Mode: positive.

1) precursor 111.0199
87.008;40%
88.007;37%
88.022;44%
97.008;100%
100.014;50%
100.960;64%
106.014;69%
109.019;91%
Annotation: Best ion formula, uncertain: C2H8O3P+. This scan alone may not settle the call. Much of the strong signal is not assigned to this ion. RT = 8.2 min

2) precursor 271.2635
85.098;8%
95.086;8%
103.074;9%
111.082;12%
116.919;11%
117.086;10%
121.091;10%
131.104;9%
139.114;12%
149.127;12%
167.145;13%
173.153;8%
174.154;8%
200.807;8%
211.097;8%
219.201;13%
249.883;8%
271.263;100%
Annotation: Ion C17H35O2+, likely [M+H]+ of C17H34O2; structure open. RT = 8.2 min

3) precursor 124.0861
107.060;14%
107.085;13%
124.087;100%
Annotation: Best ion formula, uncertain: C6H10N3+. This scan alone may not settle the call. Estimated probability 0.70. RT = 8.2 min.
Candidates for C6H9N3 [M+H]+, with the chance of each: 11% benzene-1,2,4-triamine, Nc1ccc(N)c(N)c1; 8% benzene-1,3,5-triamine, Nc1cc(N)cc(N)c1; 81% other
Peak formulas, by exact mass: m/z 107.060 C6H7N2+ (loss of NH3); m/z 124.087 precursor

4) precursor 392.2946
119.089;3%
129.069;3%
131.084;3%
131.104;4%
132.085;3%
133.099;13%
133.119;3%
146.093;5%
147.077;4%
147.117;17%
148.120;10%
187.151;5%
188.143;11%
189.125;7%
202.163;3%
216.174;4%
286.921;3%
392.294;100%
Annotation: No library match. Formula: undetermined. Small ions: 147.117 C11H15+. RT = 8.2 min

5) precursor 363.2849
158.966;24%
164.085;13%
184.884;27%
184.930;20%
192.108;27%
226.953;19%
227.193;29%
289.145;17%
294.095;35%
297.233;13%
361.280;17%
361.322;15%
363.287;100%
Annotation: Composition C21H40NaO3+; not identified further. This ion alone may not settle the call. Much of the strong signal is not assigned to this ion. RT = 8.3 min

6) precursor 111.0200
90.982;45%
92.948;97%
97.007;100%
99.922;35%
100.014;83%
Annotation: Best ion formula, uncertain: C2H8O3P+. This scan alone may not settle the call. Much of the strong signal is not assigned to this ion. RT = 8.4 min

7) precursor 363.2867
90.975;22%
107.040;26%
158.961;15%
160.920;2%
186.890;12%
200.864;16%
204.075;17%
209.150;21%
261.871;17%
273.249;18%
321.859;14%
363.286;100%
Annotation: Composition C21H40NaO3+; not identified further. This ion alone may not settle the call. Much of the strong signal is not assigned to this ion. RT = 8.4 min

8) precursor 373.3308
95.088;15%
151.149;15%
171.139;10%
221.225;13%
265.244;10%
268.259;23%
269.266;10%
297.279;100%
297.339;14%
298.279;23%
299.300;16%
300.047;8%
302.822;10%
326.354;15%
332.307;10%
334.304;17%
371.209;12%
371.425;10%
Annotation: Best ion formula, uncertain: C22H45O4+. RT = 8.5 min

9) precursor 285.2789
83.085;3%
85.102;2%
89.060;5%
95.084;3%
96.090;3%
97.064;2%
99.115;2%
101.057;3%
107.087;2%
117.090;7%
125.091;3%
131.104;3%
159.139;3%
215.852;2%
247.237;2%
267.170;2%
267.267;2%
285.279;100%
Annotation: Composition C18H37O2+; not identified further. RT = 8.5 min

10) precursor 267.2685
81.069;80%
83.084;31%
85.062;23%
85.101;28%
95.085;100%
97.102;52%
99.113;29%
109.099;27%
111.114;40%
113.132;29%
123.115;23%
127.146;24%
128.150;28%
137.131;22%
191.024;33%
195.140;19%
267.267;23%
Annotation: Composition C18H35O+; not identified further. This scan alone may not settle the call. Estimated probability 0.97. RT = 8.5 min.
Peak formulas, by exact mass: m/z 81.069 C6H9+; m/z 83.084 C6H11+; m/z 85.101 C6H13+; m/z 95.085 C7H11+; m/z 97.102 C7H13+; m/z 113.132 C8H17+; m/z 267.267 precursor

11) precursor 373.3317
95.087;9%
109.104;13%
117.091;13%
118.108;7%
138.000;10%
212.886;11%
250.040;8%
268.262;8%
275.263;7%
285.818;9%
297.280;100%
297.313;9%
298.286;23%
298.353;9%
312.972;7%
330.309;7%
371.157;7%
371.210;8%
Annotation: Best ion formula, uncertain: C22H45O4+. Estimated probability 0.81. RT = 8.5 min.
Peak formulas, by exact mass: m/z 117.091 C6H13O2+; m/z 297.280 C19H37O2+ (loss of C3H8O2); m/z 297.313 C20H41O+ (loss of C2H4O3)

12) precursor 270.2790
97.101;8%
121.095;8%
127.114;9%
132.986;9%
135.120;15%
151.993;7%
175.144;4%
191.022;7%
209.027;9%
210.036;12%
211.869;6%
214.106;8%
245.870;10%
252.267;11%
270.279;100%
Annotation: Best ion formula, uncertain: C17H36NO+. This scan alone may not settle the call. RT = 8.6 min

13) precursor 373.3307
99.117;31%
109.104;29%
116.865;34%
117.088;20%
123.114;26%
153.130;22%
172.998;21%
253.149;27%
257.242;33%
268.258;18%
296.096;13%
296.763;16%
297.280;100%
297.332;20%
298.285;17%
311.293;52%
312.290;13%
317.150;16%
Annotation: Best ion formula, uncertain: C22H45O4+. Much of the strong signal is not assigned to this ion. RT = 8.6 min

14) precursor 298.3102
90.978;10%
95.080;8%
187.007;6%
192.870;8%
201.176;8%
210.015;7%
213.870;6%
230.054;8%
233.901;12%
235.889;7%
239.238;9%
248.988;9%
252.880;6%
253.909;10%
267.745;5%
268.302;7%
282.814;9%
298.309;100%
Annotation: Best ion formula, uncertain: C19H40NO+. RT = 8.6 min

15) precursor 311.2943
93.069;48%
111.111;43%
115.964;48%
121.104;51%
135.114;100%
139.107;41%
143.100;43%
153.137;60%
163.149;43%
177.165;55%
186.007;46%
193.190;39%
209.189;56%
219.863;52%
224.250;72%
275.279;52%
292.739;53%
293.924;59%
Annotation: Best ion formula, uncertain: C20H39O2+. Much of the strong signal is not assigned to this ion. RT = 8.6 min

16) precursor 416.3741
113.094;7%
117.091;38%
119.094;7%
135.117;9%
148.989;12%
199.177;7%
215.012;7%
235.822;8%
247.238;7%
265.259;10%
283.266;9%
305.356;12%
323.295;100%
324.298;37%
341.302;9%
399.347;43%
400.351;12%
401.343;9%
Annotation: Best ion formula, uncertain: C24H50NO4+. Estimated probability 0.59. RT = 8.6 min.
Candidates for C24H46O4 [M+NH4]+, with the chance of each: 13% 2-hexanoyloxyoctadecanoic acid, CCCCCCCCCCCCCCCCC(OC(=O)CCCCC)C(=O)O; 5% 1-(2-hydroxypropoxy)propan-2-yl (Z)-octadec-9-enoate, CCCCCCCCC=CCCCCCCCC(=O)OC(C)COCC(C)O; 4% Dilauroyl peroxide, CCCCCCCCCCCC(=O)OOC(=O)CCCCCCCCCCC; 78% other
Peak formulas, by exact mass: m/z 117.091 C6H13O2+; m/z 135.117 C10H15+; m/z 323.295 C21H39O2+ (loss of C3H11NO2); m/z 341.302 C21H41O3+ (loss of C3H9NO); m/z 399.347 C24H47O4+ (loss of NH3)

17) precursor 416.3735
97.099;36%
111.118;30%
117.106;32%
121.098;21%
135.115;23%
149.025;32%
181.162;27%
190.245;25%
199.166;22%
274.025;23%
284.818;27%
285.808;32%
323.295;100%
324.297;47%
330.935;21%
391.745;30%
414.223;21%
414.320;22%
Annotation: Best ion formula, uncertain: C24H50NO4+. Much of the strong signal is not assigned to this ion. RT = 8.7 min

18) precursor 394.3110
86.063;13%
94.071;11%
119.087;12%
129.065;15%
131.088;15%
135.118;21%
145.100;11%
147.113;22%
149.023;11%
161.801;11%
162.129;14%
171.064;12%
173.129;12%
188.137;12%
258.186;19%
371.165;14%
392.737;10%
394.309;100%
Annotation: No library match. Formula: undetermined. Small ions: 135.118 C10H15+. RT = 8.7 min

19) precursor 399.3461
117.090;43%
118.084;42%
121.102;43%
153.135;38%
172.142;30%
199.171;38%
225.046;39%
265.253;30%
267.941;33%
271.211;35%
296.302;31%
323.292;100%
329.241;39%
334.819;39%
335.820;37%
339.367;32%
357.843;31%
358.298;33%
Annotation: Best ion formula, uncertain: C24H47O4+. Much of the strong signal is not assigned to this ion. RT = 8.7 min

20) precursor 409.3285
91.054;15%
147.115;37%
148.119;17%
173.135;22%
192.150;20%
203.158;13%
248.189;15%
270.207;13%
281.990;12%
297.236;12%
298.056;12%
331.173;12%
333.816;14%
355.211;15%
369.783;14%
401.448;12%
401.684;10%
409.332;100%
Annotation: Best ion formula, uncertain: C23H46NaO4+. This ion alone may not settle the call. RT = 8.7 min

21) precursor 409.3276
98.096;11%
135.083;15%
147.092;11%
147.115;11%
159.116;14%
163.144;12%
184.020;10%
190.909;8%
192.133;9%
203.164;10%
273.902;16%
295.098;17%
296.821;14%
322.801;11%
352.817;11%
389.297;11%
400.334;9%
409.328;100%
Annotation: Best ion formula, uncertain: C23H46NaO4+. This ion alone may not settle the call. RT = 8.7 min

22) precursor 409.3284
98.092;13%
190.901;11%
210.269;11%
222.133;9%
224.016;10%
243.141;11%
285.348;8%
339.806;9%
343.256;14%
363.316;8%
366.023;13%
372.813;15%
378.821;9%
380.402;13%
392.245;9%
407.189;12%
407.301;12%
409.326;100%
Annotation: Best ion formula, uncertain: C23H46NaO4+. This ion alone may not settle the call. RT = 8.8 min

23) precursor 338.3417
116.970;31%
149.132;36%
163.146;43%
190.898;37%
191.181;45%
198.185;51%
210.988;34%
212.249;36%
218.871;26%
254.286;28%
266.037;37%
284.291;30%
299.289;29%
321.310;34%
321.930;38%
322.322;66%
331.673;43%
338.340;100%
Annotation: Ion C22H44NO+, likely [M+H]+ of C22H43NO; structure open. RT = 8.8 min

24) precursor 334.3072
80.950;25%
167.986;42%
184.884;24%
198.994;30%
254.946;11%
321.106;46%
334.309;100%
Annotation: Best ion formula, uncertain: C20H41NNaO+. This ion alone may not settle the call. RT = 8.8 min

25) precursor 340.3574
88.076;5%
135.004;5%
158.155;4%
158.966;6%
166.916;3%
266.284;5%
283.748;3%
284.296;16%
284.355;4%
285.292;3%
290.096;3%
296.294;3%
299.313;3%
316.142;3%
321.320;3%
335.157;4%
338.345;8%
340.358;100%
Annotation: Best ion formula, uncertain: C22H46NO+. RT = 8.8 min

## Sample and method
Species named by the depositors: Homo sapiens
MS platform: maXis
Method: UPLC-Q-TOF maXis positive mode
Material: personal beauty product
Data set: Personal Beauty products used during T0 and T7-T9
